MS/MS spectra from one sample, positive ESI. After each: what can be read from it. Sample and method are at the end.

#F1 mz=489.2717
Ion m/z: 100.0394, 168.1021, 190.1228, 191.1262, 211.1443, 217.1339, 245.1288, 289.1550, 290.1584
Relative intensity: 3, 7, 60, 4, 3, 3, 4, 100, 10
assignment: -, C9H14NO2+, C12H16NO+, -, -, -, -, C16H21N2O3+, -
Annotation: Best ion formula, uncertain: C25H37N4O6+. This ion alone may not settle the call. (p = 0.57). Elutes at 222 s.

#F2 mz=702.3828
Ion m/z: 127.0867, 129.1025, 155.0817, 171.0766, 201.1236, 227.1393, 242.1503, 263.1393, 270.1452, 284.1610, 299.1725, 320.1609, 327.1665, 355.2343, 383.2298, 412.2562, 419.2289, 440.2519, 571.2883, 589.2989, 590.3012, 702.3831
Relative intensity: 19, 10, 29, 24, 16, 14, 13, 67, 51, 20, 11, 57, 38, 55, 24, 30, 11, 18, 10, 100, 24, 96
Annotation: Low-mass fragments fit 171.0766 C7H11N2O3+, 155.0817 C7H11N2O2+, 129.1025 C6H13N2O+, 127.0867 C6H11N2O+. Tentative formulas, best first: C40H50F2N5O4+ (95% of fragment height); C37H51F3N5O5+ (100% of fragment height). Elutes at 198 s.

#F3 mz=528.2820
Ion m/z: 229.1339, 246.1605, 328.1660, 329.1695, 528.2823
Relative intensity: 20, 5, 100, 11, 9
assignment: C14H17N2O+, C14H20N3O+, C18H22N3O3+, -, precursor
Annotation: Best ion formula, uncertain: C27H38N5O6+. (p = 0.61). Elutes at 229 s.

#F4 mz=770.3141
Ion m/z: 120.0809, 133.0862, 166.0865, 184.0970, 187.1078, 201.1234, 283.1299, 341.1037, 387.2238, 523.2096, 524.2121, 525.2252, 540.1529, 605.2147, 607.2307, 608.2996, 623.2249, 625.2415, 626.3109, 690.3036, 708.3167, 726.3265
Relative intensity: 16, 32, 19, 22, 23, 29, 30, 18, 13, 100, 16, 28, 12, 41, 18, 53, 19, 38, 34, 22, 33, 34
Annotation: Low-mass fragments fit 166.0865 C9H12NO2+, 133.0862 C6H13O3+, 120.0809 C8H10N+. Commonly read as 133.0862 (polyethylene glycol unit), 120.0809 (phenylalanine immonium), though other structures fit. Elutes at 195 s.

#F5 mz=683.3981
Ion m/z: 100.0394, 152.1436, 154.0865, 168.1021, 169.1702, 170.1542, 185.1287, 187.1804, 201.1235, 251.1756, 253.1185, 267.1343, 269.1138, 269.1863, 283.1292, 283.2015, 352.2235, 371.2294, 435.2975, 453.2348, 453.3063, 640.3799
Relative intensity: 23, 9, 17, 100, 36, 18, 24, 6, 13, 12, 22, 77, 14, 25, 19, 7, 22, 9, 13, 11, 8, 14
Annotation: Low-mass fragments fit 170.1542 C10H20NO+, 169.1702 C10H21N2+, 168.1021 C9H14NO2+, 154.0865 C8H12NO2+, 152.1436 C10H18N+, 100.0394 C4H6NO2+. Tentative formulas, best first: C32H55N6O10+ (100% of fragment height). Elutes at 234 s.

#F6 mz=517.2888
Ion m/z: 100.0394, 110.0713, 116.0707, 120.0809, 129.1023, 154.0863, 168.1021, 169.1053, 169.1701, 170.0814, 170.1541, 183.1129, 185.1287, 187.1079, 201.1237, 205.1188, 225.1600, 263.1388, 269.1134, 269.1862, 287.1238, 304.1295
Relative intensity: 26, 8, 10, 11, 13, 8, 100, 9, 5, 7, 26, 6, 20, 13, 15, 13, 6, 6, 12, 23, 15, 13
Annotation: Low-mass fragments fit 170.1541 C10H20NO+, 170.0814 C8H12NO3+, 169.1701 C10H21N2+, 168.1021 C9H14NO2+, 154.0863 C8H12NO2+, 129.1023 C6H13N2O+, 120.0809 C8H10N+, 116.0707 C5H10NO2+, 110.0713 C5H8N3+, 100.0394 C4H6NO2+. Tentative formulas, best first: C26H42N2NaO7+ (88% of fragment height). Elutes at 206 s.

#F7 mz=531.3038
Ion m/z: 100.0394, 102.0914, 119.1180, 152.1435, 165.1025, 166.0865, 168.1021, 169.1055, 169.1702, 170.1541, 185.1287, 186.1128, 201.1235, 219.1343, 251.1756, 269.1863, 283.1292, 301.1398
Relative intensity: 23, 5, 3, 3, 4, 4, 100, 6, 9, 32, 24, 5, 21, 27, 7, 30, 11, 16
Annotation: Low-mass fragments fit 170.1541 C10H20NO+, 169.1702 C10H21N2+, 168.1021 C9H14NO2+, 100.0394 C4H6NO2+. Elutes at 219 s.

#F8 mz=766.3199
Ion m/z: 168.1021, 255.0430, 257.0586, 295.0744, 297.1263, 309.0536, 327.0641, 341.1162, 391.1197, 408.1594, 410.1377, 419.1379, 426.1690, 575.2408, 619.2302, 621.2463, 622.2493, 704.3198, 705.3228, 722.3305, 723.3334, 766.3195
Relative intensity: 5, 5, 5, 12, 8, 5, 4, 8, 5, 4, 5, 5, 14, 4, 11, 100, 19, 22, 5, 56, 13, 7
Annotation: Neutral losses: CO2 to 722.3305. Low-mass fragments fit 168.1021 C9H14NO2+. Elutes at 221 s.

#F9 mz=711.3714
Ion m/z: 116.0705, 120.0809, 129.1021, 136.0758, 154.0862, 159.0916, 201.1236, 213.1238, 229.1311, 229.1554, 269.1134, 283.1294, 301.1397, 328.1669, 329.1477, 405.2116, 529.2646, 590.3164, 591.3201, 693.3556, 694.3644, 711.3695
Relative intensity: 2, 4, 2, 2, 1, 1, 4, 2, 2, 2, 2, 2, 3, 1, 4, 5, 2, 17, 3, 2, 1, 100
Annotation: Low-mass fragments fit 159.0916 C10H11N2+, 154.0862 C8H12NO2+, 136.0758 C8H10NO+, 129.1021 C6H13N2O+, 120.0809 C8H10N+, 116.0705 C5H10NO2+. Commonly read as 120.0809 (phenylalanine immonium), though other structures fit. Elutes at 234 s.

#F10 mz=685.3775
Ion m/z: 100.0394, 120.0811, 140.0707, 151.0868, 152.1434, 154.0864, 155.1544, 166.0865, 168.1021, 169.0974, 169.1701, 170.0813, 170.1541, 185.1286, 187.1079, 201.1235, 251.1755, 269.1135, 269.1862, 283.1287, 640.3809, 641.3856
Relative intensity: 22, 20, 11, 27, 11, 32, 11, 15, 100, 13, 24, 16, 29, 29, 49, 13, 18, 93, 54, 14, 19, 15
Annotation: Tentative formulas, best first: C31H53N6O11+ (100% of fragment height). If right, neutral C31H52N6O11, [M+H]+. Assuming C31H53N6O11+: fragments: 641.3856 C30H53N6O9+, 283.1287 C13H19N2O5+, 269.1862 C14H25N2O3+, 269.1135 C12H17N2O5+, 251.1755 C14H23N2O2+, 187.1079 C8H15N2O3+, 185.1286 C9H17N2O2+, 170.1541 C10H20NO+, 170.0813 C8H12NO3+, 169.1701 C10H21N2+, 169.0974 C8H13N2O2+, 168.1021 C9H14NO2+, 166.0865 C9H12NO2+, 155.1544 C9H19N2+, 154.0864 C8H12NO2+, 152.1434 C10H18N+, 151.0868 C8H11N2O+, 140.0707 C7H10NO2+, 120.0811 C8H10N+, 100.0394 C4H6NO2+. Elutes at 233 s.

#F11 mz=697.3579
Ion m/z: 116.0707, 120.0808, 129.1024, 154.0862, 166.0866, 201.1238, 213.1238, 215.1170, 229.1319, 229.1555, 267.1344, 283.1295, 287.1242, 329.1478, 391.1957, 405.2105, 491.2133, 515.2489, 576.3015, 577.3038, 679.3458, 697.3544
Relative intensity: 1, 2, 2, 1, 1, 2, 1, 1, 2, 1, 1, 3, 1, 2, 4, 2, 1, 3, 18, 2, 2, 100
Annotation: Low-mass fragments fit 166.0866 C9H12NO2+, 154.0862 C8H12NO2+, 129.1024 C6H13N2O+, 120.0808 C8H10N+. Elutes at 224 s.

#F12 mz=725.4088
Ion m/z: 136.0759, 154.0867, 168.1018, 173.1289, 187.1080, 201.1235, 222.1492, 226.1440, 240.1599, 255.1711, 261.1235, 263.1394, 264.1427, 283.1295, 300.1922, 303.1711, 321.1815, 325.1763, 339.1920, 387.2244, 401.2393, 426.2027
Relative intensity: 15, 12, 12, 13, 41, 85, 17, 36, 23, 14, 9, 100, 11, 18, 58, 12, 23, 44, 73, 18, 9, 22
assignment: C8H10NO+, C8H12NO2+, C9H14NO2+, C8H17N2O2+, C8H15N2O3+, -, C13H20NO2+, C12H20NO3+, C13H22NO3+, C13H23N2O3+, C14H17N2O3+, C14H19N2O3+, -, -, C14H26N3O4+, C17H23N2O3+, C17H25N2O4+, C16H25N2O5+, C17H27N2O5+, C17H31N4O6+, -, -
Annotation: Best ion formula, uncertain: C34H57N6O11+. This ion alone may not settle the call. (p = 0.72). Elutes at 231 s.

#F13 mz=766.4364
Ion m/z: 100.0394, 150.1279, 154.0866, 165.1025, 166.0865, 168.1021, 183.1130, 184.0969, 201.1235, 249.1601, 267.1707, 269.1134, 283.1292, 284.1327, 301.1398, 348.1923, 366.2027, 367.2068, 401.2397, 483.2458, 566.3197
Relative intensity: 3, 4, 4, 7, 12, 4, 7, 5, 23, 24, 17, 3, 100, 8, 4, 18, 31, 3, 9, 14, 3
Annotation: Low-mass fragments fit 166.0865 C9H12NO2+, 165.1025 C9H13N2O+. Elutes at 195 s.

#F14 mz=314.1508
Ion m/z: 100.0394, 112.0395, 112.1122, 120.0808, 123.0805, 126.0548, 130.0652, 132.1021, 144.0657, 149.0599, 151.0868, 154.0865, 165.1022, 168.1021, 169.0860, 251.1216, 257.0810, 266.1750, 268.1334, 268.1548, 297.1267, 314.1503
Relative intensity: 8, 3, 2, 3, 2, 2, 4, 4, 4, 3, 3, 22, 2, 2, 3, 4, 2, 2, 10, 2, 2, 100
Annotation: Low-mass fragments fit 169.0860 C9H13O3+, 168.1021 C9H14NO2+, 165.1022 C9H13N2O+, 154.0865 C8H12NO2+, 151.0868 C8H11N2O+, 144.0657 C6H10NO3+, 132.1021 C6H14NO2+, 130.0652 C9H8N+, 126.0548 C6H8NO2+, 123.0805 C8H11O+, 120.0808 C8H10N+, 112.1122 C7H14N+, 112.0395 C5H6NO2+, 100.0394 C4H6NO2+. Commonly read as 130.0652 (indole methylene), though other structures fit. Tentative formulas, best first: C17H20N3O3+ (80% of fragment height). Elutes at 204 s.

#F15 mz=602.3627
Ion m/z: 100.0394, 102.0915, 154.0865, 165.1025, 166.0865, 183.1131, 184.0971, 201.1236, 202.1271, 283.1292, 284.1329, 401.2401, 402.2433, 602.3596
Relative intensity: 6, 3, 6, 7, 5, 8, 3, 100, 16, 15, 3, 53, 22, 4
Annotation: Low-mass fragments fit 166.0865 C9H12NO2+, 165.1025 C9H13N2O+, 154.0865 C8H12NO2+, 100.0394 C4H6NO2+. Elutes at 202 s.

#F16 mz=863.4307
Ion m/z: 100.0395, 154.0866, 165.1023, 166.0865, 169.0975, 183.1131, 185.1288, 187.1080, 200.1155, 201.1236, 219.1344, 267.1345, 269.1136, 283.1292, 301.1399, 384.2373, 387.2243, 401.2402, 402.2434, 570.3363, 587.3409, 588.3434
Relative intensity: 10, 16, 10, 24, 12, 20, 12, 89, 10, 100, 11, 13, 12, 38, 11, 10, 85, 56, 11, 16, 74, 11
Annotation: Low-mass fragments fit 169.0975 C8H13N2O2+, 166.0865 C9H12NO2+, 165.1023 C9H13N2O+, 154.0866 C8H12NO2+, 100.0395 C4H6NO2+. Elutes at 200 s.

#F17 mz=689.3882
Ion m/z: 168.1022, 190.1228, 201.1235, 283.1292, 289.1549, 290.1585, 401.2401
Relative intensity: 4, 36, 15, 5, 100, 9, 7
assignment: -, C12H16NO+, -, C13H19N2O5+, C16H21N2O3+, -, C18H33N4O6+
Annotation: Ion C34H53N6O9+, likely [M+H]+ of C34H52N6O9; structure open. A better scan would help confirm this. (p = 0.72). Elutes at 234 s.

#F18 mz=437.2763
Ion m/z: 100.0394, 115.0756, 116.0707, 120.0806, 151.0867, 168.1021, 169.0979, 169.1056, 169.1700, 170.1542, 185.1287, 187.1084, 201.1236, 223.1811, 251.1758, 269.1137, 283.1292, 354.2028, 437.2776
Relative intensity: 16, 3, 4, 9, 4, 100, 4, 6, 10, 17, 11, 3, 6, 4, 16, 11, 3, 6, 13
assignment: C4H6NO2+, -, C5H10NO2+, C8H10N+, -, C9H14NO2+, -, -, C10H21N2+, C10H20NO+, C9H17N2O2+, -, -, -, C14H23N2O2+, C12H17N2O5+, -, C17H28N3O5+, precursor
Annotation: Best ion formula, uncertain: C22H37N4O5+. (p = 0.80). Elutes at 231 s.

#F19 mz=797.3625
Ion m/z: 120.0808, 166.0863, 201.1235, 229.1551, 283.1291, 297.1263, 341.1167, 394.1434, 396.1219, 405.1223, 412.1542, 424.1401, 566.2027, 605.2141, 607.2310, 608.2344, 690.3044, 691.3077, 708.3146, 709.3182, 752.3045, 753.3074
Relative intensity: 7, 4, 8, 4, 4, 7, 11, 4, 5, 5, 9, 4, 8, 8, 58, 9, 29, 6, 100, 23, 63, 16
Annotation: Neutral losses: C2H7N to 752.3045. Low-mass fragments fit 120.0808 C8H10N+. Elutes at 213 s.

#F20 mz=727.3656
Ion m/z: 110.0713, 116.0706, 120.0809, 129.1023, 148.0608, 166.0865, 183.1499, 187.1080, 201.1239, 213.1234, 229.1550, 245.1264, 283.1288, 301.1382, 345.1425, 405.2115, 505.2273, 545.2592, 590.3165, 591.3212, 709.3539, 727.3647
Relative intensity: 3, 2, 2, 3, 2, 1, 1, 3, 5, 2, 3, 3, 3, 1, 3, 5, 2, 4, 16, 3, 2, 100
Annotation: Low-mass fragments fit 166.0865 C9H12NO2+, 148.0608 C5H10NO4+, 129.1023 C6H13N2O+, 120.0809 C8H10N+, 116.0706 C5H10NO2+, 110.0713 C5H8N3+. Commonly read as 110.0713 (histidine immonium), though other structures fit. Elutes at 205 s.

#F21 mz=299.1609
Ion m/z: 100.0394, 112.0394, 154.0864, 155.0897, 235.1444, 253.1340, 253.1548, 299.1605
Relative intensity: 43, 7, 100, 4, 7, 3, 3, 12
assignment: C4H6NO2+, C5H6NO2+, C8H12NO2+, -, C13H19N2O2+, -, -, precursor
Annotation: Ion C14H23N2O5+, likely [M+H]+ of C14H22N2O5; structure open. Likely class: Carboxylic acids and derivatives. (p = 0.74). Elutes at 210 s.

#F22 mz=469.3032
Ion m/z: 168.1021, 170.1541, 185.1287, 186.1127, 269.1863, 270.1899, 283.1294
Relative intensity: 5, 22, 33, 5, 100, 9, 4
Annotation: Low-mass fragments fit 170.1541 C10H20NO+. Tentative formulas, best first: C23H41N4O6+ (85% of fragment height). Elutes at 218 s.

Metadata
Organism: Streptomyces sp. CF124
Instrument: Q Exactive
Preparation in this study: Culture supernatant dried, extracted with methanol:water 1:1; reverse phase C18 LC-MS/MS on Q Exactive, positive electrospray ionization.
Strain: Streptomyces sp. CF124
Medium: R2A
Method: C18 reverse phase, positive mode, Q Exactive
Extract: methanol-water (1:1)
Material: culture supernatant
Title: Populus trees 153 microbial isolates
Tags: Populus tree, Plant-microbiome
Accession: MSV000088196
